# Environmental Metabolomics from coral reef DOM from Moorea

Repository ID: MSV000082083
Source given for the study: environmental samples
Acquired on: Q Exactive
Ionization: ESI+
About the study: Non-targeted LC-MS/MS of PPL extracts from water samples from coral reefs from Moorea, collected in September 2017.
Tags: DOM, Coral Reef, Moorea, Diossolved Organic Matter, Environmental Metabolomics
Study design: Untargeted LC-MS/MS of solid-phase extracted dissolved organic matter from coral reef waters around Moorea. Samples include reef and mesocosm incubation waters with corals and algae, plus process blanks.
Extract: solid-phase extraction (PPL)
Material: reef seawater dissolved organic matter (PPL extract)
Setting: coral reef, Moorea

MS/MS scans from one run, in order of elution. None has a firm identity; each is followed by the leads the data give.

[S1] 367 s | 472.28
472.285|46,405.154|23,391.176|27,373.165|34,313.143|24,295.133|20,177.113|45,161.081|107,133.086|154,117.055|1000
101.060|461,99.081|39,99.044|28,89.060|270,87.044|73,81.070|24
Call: By mass alone: 161.081 C7H13O4+, 133.086 C6H13O3+, 117.055 C5H9O3+, 101.060 C5H9O2+, 89.060 C4H9O2+, 87.044 C4H7O2+.

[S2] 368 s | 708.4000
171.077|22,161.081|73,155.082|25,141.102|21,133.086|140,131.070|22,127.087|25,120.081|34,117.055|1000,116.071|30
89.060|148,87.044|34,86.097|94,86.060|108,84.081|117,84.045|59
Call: By mass alone: 161.081 C7H13O4+, 133.086 C6H13O3+, 117.055 C5H9O3+, 89.060 C4H9O2+, 86.097 C5H12N+, 86.060 C4H8NO+, 84.081 C5H10N+, 84.045 C4H6NO+.

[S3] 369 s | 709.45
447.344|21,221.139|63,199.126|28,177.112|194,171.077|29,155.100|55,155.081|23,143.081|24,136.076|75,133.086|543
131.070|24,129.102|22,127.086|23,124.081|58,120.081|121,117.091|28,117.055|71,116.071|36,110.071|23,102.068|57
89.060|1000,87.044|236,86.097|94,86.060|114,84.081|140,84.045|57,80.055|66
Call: By mass alone: 136.076 C8H10NO+, 133.086 C6H13O3+, 120.081 C8H10N+, 117.055 C5H9O3+, 89.060 C4H9O2+, 87.044 C4H7O2+, 86.097 C5H12N+, 86.060 C4H8NO+, 84.081 C5H10N+, 84.045 C4H6NO+.

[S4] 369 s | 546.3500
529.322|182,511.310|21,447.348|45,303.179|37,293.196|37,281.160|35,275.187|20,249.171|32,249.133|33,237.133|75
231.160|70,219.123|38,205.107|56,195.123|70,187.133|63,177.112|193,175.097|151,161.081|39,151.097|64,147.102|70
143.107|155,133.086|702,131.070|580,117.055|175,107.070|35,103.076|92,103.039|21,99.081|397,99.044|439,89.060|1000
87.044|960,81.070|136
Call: By mass alone: 151.097 C6H15O4+, 147.102 C7H15O3+, 143.107 C8H15O2+, 133.086 C6H13O3+, 131.070 C6H11O3+, 117.055 C5H9O3+, 103.076 C5H11O2+, 99.081 C6H11O+, 99.044 C5H7O2+, 89.060 C4H9O2+, 87.044 C4H7O2+, 81.070 C6H9+.

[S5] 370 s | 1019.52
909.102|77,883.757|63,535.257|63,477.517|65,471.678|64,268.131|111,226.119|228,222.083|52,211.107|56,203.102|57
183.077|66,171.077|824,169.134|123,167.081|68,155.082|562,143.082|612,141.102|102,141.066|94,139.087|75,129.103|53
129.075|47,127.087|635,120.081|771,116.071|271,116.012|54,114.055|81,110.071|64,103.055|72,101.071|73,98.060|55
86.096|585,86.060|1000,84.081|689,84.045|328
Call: By mass alone: 171.077 C7H11N2O3+, 169.134 C9H17N2O+, 155.082 C7H11N2O2+, 143.082 C6H11N2O2+, 141.102 C7H13N2O+, 141.066 C6H9N2O2+, 139.087 C7H11N2O+, 129.103 C6H13N2O+, 127.087 C6H11N2O+, 120.081 C8H10N+, 116.071 C5H10NO2+, 114.055 C5H8NO2+, 110.071 C5H8N3+, 103.055 C8H7+, 101.071 C4H9N2O+, 98.060 C5H8NO+, 86.096 C5H12N+, 86.060 C4H8NO+, 84.081 C5H10N+, 84.045 C4H6NO+.

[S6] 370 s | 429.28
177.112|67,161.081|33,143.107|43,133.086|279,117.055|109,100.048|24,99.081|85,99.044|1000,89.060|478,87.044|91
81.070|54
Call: By mass alone: 133.086 C6H13O3+, 117.055 C5H9O3+, 99.081 C6H11O+, 99.044 C5H7O2+, 89.060 C4H9O2+, 87.044 C4H7O2+, 81.070 C6H9+.

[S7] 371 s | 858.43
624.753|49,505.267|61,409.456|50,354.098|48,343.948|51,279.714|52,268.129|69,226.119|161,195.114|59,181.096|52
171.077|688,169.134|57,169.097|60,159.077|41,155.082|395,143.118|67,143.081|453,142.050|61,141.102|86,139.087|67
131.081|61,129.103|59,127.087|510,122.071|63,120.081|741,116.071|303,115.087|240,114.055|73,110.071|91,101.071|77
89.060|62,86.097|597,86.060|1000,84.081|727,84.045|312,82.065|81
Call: By mass alone: 171.077 C7H11N2O3+, 169.134 C9H17N2O+, 169.097 C8H13N2O2+, 155.082 C7H11N2O2+, 143.118 C7H15N2O+, 143.081 C6H11N2O2+, 142.050 C6H8NO3+, 141.102 C7H13N2O+, 139.087 C7H11N2O+, 131.081 C5H11N2O2+, 129.103 C6H13N2O+, 127.087 C6H11N2O+, 122.071 C6H8N3+, 120.081 C8H10N+, 116.071 C5H10NO2+, 115.087 C5H11N2O+, 114.055 C5H8NO2+, 110.071 C5H8N3+, 101.071 C4H9N2O+, 89.060 C4H9O2+, 86.097 C5H12N+, 86.060 C4H8NO+, 84.081 C5H10N+, 84.045 C4H6NO+, 82.065 C5H8N+.

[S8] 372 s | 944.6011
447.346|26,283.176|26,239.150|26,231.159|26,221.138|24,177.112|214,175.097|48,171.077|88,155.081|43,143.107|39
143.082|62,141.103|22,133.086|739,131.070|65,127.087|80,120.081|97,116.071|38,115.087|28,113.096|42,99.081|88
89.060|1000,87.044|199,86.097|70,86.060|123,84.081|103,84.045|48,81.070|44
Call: By mass alone: 171.077 C7H11N2O3+, 143.082 C6H11N2O2+, 133.086 C6H13O3+, 131.070 C6H11O3+, 127.087 C6H11N2O+, 120.081 C8H10N+, 99.081 C6H11O+, 89.060 C4H9O2+, 87.044 C4H7O2+, 86.097 C5H12N+, 86.060 C4H8NO+, 84.081 C5H10N+.

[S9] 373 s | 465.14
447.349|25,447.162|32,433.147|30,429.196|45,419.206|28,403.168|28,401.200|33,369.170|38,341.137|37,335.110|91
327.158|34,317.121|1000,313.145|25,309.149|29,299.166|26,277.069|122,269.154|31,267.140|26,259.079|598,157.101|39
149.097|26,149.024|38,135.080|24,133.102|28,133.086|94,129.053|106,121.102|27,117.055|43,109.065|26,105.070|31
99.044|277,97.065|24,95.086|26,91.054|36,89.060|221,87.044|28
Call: By mass alone: 133.086 C6H13O3+, 99.044 C5H7O2+, 89.060 C4H9O2+.

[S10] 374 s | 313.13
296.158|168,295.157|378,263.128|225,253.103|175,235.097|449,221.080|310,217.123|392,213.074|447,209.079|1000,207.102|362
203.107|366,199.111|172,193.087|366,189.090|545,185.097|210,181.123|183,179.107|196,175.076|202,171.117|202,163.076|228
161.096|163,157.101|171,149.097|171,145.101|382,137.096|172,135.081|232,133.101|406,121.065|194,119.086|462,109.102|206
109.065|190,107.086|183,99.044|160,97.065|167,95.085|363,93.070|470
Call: By mass alone: 171.117 C13H15+, 157.101 C12H13+, 149.097 C10H13O+, 145.101 C11H13+, 137.096 C9H13O+, 135.081 C9H11O+, 133.101 C10H13+, 121.065 C8H9O+, 119.086 C9H11+, 109.102 C8H13+, 109.065 C7H9O+, 107.086 C8H11+, 99.044 C5H7O2+, 97.065 C6H9O+, 95.085 C7H11+, 93.070 C7H9+.

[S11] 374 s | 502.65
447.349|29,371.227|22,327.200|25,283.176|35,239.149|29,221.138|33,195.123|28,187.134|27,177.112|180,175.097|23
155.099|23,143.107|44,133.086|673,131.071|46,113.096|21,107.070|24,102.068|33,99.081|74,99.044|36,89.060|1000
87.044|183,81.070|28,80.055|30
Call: By mass alone: 133.086 C6H13O3+, 99.081 C6H11O+, 89.060 C4H9O2+, 87.044 C4H7O2+.

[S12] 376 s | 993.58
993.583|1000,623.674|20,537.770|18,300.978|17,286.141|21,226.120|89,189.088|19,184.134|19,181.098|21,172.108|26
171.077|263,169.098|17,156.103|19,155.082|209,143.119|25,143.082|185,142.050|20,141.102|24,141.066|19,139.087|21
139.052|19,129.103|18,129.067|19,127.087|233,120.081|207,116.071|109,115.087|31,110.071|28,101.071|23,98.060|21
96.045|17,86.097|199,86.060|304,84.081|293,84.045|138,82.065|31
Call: By mass alone: 172.108 C7H14N3O2+, 171.077 C7H11N2O3+, 155.082 C7H11N2O2+, 143.119 C7H15N2O+, 143.082 C6H11N2O2+, 142.050 C6H8NO3+, 141.102 C7H13N2O+, 141.066 C6H9N2O2+, 139.087 C7H11N2O+, 129.067 C5H9N2O2+, 127.087 C6H11N2O+, 120.081 C8H10N+, 116.071 C5H10NO2+, 115.087 C5H11N2O+, 110.071 C5H8N3+, 101.071 C4H9N2O+, 98.060 C5H8NO+, 96.045 C5H6NO+, 86.097 C5H12N+, 86.060 C4H8NO+, 84.081 C5H10N+, 84.045 C4H6NO+, 82.065 C5H8N+.

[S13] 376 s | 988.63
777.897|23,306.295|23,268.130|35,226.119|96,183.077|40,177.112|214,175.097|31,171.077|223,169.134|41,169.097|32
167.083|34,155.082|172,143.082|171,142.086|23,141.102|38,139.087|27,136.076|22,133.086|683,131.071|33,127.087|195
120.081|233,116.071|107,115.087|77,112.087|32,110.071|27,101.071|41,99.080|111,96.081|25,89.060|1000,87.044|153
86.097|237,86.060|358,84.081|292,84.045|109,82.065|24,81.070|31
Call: By mass alone: 171.077 C7H11N2O3+, 155.082 C7H11N2O2+, 143.082 C6H11N2O2+, 133.086 C6H13O3+, 127.087 C6H11N2O+, 120.081 C8H10N+, 116.071 C5H10NO2+, 115.087 C5H11N2O+, 99.080 C6H11O+, 89.060 C4H9O2+, 87.044 C4H7O2+, 86.097 C5H12N+, 86.060 C4H8NO+, 84.081 C5H10N+, 84.045 C4H6NO+.

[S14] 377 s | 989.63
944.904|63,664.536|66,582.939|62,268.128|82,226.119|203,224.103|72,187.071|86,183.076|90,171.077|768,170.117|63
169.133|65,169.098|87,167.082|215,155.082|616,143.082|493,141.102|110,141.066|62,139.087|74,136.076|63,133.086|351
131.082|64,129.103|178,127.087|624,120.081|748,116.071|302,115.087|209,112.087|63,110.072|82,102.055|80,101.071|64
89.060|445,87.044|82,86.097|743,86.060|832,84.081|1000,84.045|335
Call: By mass alone: 171.077 C7H11N2O3+, 169.098 C8H13N2O2+, 167.082 C8H11N2O2+, 155.082 C7H11N2O2+, 143.082 C6H11N2O2+, 141.102 C7H13N2O+, 141.066 C6H9N2O2+, 139.087 C7H11N2O+, 136.076 C8H10NO+, 133.086 C6H13O3+, 131.082 C5H11N2O2+, 129.103 C6H13N2O+, 127.087 C6H11N2O+, 120.081 C8H10N+, 116.071 C5H10NO2+, 115.087 C5H11N2O+, 112.087 C5H10N3+, 110.072 C5H8N3+, 102.055 C4H8NO2+, 101.071 C4H9N2O+, 89.060 C4H9O2+, 87.044 C4H7O2+, 86.097 C5H12N+, 86.060 C4H8NO+, 84.081 C5H10N+, 84.045 C4H6NO+.

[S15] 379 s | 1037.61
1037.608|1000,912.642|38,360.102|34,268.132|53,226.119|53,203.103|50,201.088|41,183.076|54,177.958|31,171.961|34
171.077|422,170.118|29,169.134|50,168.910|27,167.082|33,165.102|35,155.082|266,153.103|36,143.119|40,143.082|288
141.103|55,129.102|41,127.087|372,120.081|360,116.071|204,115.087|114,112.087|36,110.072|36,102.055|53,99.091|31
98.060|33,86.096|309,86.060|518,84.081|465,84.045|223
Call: By mass alone: 171.077 C7H11N2O3+, 170.118 C9H16NO2+, 169.134 C9H17N2O+, 167.082 C8H11N2O2+, 155.082 C7H11N2O2+, 153.103 C8H13N2O+, 143.082 C6H11N2O2+, 141.103 C7H13N2O+, 129.102 C6H13N2O+, 127.087 C6H11N2O+, 120.081 C8H10N+, 116.071 C5H10NO2+, 115.087 C5H11N2O+, 112.087 C5H10N3+, 110.072 C5H8N3+, 102.055 C4H8NO2+, 98.060 C5H8NO+, 86.096 C5H12N+, 86.060 C4H8NO+, 84.081 C5H10N+, 84.045 C4H6NO+.

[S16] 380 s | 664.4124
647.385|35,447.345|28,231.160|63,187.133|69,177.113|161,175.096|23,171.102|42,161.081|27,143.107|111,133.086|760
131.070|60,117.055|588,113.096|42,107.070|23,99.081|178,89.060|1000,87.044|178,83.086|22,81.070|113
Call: By mass alone: 143.107 C8H15O2+, 133.086 C6H13O3+, 131.070 C6H11O3+, 117.055 C5H9O3+, 99.081 C6H11O+, 89.060 C4H9O2+, 87.044 C4H7O2+, 81.070 C6H9+.
